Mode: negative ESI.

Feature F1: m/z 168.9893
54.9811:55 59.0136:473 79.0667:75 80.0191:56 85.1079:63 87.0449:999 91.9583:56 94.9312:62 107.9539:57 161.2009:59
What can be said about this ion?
No formula scored well. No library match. RT = 66 s CE 25.

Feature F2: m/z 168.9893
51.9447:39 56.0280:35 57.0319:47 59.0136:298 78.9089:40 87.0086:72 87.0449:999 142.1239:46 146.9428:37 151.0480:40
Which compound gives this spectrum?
No formula scored well. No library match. RT = 67 s CE 25.

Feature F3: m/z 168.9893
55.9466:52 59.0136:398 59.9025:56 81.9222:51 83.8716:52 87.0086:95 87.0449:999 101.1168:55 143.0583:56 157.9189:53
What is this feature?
No formula scored well. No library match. RT = 64 s CE 25.

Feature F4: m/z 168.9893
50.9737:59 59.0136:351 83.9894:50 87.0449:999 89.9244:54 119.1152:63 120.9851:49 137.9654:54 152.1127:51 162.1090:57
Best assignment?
No formula scored well. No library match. RT = 68 s CE 25.

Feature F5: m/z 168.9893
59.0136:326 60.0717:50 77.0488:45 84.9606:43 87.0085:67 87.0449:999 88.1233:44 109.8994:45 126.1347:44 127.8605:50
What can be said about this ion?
No formula scored well. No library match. RT = 68 s CE 25.

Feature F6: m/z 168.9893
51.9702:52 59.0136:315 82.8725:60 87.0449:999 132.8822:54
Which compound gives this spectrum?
No formula scored well. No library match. RT = 63 s CE 25.

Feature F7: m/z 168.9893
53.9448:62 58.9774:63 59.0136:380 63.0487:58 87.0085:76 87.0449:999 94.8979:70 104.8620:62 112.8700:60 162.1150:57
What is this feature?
No formula scored well. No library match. RT = 61 s CE 25.

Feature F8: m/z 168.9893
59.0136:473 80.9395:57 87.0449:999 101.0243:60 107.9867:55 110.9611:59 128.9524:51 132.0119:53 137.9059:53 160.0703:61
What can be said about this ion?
No formula scored well. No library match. RT = 65 s CE 25.

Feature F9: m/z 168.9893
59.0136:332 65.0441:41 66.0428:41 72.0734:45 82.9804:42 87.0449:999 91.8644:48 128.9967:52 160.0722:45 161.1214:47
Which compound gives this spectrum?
No formula scored well. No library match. RT = 62 s CE 25.

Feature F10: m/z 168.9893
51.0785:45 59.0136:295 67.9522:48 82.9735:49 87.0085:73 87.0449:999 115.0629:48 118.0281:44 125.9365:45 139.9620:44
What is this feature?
No formula scored well. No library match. RT = 67 s CE 25.

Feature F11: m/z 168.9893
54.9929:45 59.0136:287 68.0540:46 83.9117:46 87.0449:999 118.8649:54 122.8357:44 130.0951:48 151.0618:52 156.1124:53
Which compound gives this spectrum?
No formula scored well. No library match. RT = 63 s CE 25.

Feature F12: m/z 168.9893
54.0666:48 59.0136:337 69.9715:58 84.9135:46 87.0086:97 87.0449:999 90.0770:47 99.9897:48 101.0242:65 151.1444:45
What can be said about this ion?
No formula scored well. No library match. RT = 66 s CE 25.

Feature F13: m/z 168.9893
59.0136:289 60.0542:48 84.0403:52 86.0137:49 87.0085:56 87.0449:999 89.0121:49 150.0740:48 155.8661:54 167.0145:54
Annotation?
No formula scored well. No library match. RT = 64 s CE 25.

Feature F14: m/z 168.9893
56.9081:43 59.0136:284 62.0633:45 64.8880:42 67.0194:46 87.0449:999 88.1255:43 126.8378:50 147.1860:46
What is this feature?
No formula scored well. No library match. RT = 69 s CE 25.

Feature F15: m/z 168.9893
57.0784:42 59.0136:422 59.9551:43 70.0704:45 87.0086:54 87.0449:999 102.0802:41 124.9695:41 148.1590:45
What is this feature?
No formula scored well. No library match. RT = 62 s CE 25.

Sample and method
MS platform: Thermo Scientific Orbitrap Fusion
Study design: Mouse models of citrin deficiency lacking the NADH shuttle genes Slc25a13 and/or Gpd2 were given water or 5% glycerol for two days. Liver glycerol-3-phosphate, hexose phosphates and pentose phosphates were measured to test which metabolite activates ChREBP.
Sample: run type: blank
Data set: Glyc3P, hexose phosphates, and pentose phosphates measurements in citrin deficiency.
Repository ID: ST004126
